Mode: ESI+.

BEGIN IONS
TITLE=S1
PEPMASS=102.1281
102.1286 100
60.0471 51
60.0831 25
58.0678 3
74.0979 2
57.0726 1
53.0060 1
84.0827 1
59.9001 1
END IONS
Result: Tentative composition C6H16N+. Retention time: 470 s.

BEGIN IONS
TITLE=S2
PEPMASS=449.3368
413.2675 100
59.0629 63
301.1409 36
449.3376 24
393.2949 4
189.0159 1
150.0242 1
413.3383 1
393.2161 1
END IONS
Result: Tentative composition C31H46P+. May be an in-source fragment. Much of the strong signal is not assigned to this ion. Retention time: 486 s.

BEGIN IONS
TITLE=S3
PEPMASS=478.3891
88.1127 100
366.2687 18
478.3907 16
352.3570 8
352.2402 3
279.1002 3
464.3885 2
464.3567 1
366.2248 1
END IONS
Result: Tentative composition C29H52NO4+. Retention time: 494 s.
Annotated peaks: m/z 88.1127 C5H14N+; m/z 352.3570 C23H46NO+; m/z 478.3907 C29H52NO4+ (precursor)

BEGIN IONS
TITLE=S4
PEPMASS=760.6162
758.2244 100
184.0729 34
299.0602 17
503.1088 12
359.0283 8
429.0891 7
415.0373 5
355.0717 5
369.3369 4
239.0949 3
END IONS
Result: Tentative composition C43H87NO7P+. This scan alone may not settle the call. Retention time: 513 s.

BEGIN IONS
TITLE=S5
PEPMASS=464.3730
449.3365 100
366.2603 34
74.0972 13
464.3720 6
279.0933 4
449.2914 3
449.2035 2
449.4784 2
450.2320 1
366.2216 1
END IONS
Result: Tentative composition C28H50NO4+. This scan alone may not settle the call. Much of the strong signal is not assigned to this ion. Retention time: 517 s.

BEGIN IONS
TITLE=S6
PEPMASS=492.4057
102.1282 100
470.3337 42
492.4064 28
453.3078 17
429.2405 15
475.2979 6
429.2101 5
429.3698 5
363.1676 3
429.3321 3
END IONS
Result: Tentative composition C30H54NO4+. This scan alone may not settle the call. Retention time: 524 s.
Annotated peaks: m/z 102.1282 C6H16N+; m/z 429.3698 C29H49O2+; m/z 492.4064 C30H54NO4+ (precursor)
Candidates for C30H53NO4 [M+H]+, with the chance of each: 0.11 CCCCCCNC(=O)CCC(C)C1CCC2C3C(O)CC4CC(O)CCC4(C)C3CC(O)C12C; 0.03 CCCCCCNC(=O)CCC(C)C1CCC2C3C(O)C(O)C4CC(O)CCC4(C)C3CCC12C (in silico); 0.86 not listed

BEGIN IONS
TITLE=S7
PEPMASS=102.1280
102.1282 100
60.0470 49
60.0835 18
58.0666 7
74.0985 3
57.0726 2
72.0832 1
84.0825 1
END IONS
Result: Tentative composition C6H16N+. Retention time: 531 s.

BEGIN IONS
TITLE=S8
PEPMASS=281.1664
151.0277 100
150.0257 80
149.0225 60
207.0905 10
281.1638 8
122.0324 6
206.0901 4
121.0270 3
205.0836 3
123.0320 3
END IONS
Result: Tentative composition C16H23O4+. The selected precursor is its M+2 isotope peak. Retention time: 578 s.

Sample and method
Organism: Mus musculus
Material: retinal tissue
Genotype: ABCA1/ABCG1 double knockout, macrophage specific (LysM Cre)
Method: QTOF positive mode
Time: 1 year old
Sex: female
Data set: Metabolomics Workbench ST000681 - GNPS - Retinal tissue knockout to study efflux of cholesterol (AGCA1/G1 double KO - TY and LysM cre)
Repository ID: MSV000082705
